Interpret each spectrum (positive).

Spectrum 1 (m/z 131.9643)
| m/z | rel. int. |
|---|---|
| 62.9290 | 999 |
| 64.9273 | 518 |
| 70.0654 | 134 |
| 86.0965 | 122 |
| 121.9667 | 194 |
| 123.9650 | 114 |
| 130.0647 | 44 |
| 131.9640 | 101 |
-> Reads as inorganic or metal-containing ion. Observed at 50.4 min.

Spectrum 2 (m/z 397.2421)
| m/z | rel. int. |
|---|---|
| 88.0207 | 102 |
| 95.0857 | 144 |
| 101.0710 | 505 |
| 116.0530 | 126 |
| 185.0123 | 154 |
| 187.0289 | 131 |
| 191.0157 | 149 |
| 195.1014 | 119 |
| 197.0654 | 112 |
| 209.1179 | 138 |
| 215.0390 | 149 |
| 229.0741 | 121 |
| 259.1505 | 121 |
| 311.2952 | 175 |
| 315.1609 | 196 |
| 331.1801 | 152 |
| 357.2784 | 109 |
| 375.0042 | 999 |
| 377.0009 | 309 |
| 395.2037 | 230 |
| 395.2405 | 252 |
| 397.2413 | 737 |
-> Low-mass fragments fit 101.0710 C4H9N2O+, 95.0857 C7H11+. No confident formula. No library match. Observed at 49.9 min.

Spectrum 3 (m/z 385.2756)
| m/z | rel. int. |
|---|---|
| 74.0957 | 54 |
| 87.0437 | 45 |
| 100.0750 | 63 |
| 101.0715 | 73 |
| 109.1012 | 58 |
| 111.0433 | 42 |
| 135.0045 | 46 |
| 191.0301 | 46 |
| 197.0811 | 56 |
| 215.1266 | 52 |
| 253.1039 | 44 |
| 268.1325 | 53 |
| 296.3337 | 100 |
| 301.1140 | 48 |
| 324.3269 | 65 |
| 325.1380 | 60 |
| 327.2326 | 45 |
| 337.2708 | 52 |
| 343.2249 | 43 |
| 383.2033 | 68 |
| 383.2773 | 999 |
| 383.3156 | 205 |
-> Low-mass fragments fit 109.1012 C8H13+, 101.0715 C4H9N2O+, 74.0957 C4H12N+. No confident formula. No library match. Observed at 49.7 min.

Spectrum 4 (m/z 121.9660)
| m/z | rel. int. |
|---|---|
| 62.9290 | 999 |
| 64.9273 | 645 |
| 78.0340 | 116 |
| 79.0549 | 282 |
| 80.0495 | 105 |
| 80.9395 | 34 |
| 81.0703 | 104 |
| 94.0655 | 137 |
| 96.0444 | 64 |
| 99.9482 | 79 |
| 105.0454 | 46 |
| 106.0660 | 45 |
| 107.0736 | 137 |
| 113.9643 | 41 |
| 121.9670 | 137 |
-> Reads as inorganic or metal-containing ion. A better scan would help confirm this. Observed at 50.1 min.

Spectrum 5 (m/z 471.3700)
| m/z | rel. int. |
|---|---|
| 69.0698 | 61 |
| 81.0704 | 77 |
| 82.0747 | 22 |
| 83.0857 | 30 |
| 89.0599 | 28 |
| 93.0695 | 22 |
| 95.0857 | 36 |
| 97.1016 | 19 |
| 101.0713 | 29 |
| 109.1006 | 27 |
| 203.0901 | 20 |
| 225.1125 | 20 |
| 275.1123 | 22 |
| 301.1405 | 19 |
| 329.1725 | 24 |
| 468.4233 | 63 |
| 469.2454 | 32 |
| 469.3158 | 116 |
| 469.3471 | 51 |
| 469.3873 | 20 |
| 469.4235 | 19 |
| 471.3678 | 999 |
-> Low-mass fragments fit 109.1006 C8H13+, 101.0713 C4H9N2O+, 97.1016 C7H13+, 95.0857 C7H11+, 93.0695 C7H9+, 89.0599 C4H9O2+, 83.0857 C6H11+, 81.0704 C6H9+, 69.0698 C5H9+. Possible markers: 89.0599 (polyethylene glycol unit). No confident formula. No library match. Observed at 50.3 min.

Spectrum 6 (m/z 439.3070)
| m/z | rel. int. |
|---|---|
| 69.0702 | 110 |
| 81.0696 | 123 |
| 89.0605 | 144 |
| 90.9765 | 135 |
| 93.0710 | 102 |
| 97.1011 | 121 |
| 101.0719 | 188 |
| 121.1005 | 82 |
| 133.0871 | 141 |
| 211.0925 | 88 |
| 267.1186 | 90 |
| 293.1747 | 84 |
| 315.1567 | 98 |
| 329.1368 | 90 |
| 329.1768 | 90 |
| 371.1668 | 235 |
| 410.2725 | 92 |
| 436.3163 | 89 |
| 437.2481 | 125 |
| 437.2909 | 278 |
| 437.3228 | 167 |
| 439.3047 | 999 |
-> Low-mass fragments fit 133.0871 C6H13O3+, 101.0719 C4H9N2O+, 97.1011 C7H13+, 93.0710 C7H9+, 89.0605 C4H9O2+, 81.0696 C6H9+, 69.0702 C5H9+. Possible markers: 133.0871 (polyethylene glycol unit), 89.0605 (polyethylene glycol unit). No confident formula. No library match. Observed at 49.7 min.

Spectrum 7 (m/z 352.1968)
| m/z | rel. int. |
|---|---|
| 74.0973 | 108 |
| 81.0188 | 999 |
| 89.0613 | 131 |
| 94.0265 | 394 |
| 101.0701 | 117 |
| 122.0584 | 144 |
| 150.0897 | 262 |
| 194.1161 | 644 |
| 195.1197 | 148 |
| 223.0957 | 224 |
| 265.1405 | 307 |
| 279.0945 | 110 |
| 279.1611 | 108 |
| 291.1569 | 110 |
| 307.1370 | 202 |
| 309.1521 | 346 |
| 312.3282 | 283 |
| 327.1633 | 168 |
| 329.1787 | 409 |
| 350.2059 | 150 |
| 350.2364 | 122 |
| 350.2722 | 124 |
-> Low-mass fragments fit 101.0701 C4H9N2O+, 74.0973 C4H12N+. No confident formula. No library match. Observed at 49.8 min.

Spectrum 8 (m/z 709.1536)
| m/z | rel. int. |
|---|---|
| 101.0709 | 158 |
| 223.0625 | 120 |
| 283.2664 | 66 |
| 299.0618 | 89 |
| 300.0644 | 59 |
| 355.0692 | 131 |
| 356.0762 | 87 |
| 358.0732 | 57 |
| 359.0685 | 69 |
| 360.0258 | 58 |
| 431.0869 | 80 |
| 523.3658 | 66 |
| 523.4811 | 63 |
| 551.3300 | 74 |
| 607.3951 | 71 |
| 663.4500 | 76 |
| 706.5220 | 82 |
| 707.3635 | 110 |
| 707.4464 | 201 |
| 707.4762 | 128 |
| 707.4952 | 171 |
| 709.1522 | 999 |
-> Low-mass fragments fit 101.0709 C4H9N2O+. No confident formula. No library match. Observed at 50.0 min.

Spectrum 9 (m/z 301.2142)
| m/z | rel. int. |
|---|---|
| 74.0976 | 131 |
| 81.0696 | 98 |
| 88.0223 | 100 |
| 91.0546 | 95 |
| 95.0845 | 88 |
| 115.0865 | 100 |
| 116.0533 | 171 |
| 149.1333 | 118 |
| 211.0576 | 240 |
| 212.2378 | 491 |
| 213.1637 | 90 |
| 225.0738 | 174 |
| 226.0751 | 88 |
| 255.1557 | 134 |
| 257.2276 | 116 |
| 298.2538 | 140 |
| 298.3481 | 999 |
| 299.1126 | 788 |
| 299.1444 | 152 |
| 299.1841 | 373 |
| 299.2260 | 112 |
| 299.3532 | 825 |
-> Low-mass fragments fit 149.1333 C11H17+, 91.0546 C7H7+, 81.0696 C6H9+, 74.0976 C4H12N+. No confident formula. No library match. Observed at 49.8 min.

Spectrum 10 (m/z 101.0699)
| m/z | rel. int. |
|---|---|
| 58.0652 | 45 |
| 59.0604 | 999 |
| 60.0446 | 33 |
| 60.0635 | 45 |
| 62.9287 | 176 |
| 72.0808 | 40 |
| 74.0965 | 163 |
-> Precursor loses C2H2O to 59.0604. Low-mass fragments fit 59.0604 C2H7N2+. No confident formula. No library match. Observed at 50.3 min.

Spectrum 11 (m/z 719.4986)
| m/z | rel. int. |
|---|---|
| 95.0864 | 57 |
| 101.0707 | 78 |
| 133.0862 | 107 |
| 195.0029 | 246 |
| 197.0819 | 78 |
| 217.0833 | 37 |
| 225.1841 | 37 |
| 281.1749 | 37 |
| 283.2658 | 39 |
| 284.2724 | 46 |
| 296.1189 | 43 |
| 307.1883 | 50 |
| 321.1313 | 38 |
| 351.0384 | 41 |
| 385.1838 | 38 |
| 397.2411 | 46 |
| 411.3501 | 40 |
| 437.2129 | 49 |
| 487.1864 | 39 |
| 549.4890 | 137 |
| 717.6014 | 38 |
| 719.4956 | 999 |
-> Low-mass fragments fit 101.0707 C4H9N2O+, 95.0864 C7H11+. No confident formula. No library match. Observed at 50.3 min.

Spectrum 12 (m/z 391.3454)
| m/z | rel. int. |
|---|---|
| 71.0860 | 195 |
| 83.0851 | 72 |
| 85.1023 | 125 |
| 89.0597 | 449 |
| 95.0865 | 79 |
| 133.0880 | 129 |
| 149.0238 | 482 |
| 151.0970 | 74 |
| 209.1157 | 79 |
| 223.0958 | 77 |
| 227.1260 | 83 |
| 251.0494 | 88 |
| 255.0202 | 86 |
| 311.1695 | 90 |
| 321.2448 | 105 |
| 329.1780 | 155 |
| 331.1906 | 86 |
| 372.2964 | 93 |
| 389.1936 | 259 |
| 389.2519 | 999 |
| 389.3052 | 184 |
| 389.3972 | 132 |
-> Low-mass fragments fit 95.0865 C7H11+, 89.0597 C4H9O2+, 85.1023 C6H13+, 83.0851 C6H11+, 71.0860 C5H11+. Possible markers: 89.0597 (polyethylene glycol unit). No confident formula. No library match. Observed at 49.6 min.

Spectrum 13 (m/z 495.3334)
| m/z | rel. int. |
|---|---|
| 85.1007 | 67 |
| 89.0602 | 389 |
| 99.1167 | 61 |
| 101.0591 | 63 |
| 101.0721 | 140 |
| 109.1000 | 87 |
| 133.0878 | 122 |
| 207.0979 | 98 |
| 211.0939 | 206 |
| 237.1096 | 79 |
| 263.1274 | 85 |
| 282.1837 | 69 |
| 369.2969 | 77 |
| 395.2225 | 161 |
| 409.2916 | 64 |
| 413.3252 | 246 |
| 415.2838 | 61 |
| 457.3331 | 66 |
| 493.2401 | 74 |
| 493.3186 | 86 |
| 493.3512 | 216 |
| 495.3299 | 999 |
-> Low-mass fragments fit 101.0721 C4H9N2O+, 99.1167 C7H15+, 89.0602 C4H9O2+, 85.1007 C6H13+. Possible markers: 89.0602 (polyethylene glycol unit). No confident formula. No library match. Observed at 49.9 min.

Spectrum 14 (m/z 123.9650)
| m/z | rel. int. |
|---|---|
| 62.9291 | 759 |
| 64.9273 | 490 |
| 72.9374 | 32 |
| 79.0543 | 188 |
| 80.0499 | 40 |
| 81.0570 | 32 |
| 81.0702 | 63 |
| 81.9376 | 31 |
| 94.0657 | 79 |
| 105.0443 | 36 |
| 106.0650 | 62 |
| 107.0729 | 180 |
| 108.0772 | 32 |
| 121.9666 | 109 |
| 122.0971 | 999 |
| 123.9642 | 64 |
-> No confident formula. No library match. Observed at 50.4 min.

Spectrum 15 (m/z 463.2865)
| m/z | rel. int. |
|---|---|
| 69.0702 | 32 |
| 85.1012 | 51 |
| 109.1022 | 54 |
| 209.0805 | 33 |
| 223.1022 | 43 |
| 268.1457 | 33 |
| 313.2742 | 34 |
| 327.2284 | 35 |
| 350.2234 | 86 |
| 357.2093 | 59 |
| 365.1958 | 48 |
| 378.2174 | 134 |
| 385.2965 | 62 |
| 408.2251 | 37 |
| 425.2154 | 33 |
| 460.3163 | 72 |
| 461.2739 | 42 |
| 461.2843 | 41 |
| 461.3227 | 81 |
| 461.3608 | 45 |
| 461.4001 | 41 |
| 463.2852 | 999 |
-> Low-mass fragments fit 109.1022 C8H13+, 85.1012 C6H13+, 69.0702 C5H9+. No confident formula. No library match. Observed at 50.4 min.

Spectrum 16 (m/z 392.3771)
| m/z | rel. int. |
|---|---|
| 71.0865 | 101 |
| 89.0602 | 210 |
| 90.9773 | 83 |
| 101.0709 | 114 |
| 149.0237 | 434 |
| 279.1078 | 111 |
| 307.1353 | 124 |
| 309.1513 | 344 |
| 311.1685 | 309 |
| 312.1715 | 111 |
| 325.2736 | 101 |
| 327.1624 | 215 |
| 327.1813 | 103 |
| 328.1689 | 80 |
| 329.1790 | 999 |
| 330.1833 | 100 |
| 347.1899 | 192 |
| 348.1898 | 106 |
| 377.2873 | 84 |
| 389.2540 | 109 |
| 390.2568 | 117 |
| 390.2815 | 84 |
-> Low-mass fragments fit 101.0709 C4H9N2O+, 89.0602 C4H9O2+, 71.0865 C5H11+. Possible markers: 89.0602 (polyethylene glycol unit). No confident formula. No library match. Observed at 49.7 min.

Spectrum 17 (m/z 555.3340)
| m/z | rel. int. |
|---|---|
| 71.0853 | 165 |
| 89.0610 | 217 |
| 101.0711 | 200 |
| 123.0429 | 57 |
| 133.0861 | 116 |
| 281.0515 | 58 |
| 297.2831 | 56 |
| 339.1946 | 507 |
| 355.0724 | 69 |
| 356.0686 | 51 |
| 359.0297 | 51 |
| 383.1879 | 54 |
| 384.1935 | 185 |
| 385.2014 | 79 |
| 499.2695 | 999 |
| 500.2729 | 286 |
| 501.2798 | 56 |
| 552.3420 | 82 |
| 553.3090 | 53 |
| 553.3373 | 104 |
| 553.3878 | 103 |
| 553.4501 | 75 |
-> Low-mass fragments fit 101.0711 C4H9N2O+, 71.0853 C5H11+. No confident formula. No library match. Observed at 50.1 min.

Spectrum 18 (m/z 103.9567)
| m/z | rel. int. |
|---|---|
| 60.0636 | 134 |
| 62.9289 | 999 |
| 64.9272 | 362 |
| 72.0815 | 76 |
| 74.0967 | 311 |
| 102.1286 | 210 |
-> No confident formula. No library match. Observed at 50.4 min.

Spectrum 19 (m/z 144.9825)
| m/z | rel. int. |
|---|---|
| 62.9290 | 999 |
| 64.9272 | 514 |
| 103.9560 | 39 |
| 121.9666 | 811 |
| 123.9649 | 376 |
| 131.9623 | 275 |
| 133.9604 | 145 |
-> Reads as inorganic or metal-containing ion. Observed at 50.0 min.

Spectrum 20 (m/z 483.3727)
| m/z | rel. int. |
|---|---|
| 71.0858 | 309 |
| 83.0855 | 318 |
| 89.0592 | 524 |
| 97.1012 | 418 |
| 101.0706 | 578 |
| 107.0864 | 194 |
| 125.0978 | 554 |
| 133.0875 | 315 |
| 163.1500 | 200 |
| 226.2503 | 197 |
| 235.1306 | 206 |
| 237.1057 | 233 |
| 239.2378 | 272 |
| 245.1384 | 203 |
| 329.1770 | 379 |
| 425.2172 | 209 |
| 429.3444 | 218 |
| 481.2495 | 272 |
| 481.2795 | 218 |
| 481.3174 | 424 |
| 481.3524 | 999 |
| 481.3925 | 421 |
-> Precursor loses 3 H2O to 429.3444. Low-mass fragments fit 107.0864 C8H11+, 101.0706 C4H9N2O+, 97.1012 C7H13+, 89.0592 C4H9O2+, 83.0855 C6H11+, 71.0858 C5H11+. Possible markers: 89.0592 (polyethylene glycol unit). No confident formula. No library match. Observed at 50.3 min.

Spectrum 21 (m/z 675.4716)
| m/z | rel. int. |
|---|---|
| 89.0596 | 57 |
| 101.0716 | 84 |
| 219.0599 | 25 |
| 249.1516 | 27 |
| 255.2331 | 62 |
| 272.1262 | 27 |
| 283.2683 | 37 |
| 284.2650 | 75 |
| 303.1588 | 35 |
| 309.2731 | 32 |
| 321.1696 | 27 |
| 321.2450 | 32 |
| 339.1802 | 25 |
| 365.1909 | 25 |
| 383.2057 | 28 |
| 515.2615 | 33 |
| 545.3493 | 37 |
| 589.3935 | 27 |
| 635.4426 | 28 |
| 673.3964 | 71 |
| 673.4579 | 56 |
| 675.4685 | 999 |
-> Low-mass fragments fit 101.0716 C4H9N2O+, 89.0596 C4H9O2+. Possible markers: 89.0596 (polyethylene glycol unit). No confident formula. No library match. Observed at 50.4 min.

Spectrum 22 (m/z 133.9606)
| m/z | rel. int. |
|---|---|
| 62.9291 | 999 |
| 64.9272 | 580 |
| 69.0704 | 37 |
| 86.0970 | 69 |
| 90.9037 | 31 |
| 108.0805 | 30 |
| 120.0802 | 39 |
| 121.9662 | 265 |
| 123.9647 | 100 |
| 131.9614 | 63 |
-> Reads as inorganic or metal-containing ion. Observed at 50.2 min.

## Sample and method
MS platform: maXis
Run type: blank
Title: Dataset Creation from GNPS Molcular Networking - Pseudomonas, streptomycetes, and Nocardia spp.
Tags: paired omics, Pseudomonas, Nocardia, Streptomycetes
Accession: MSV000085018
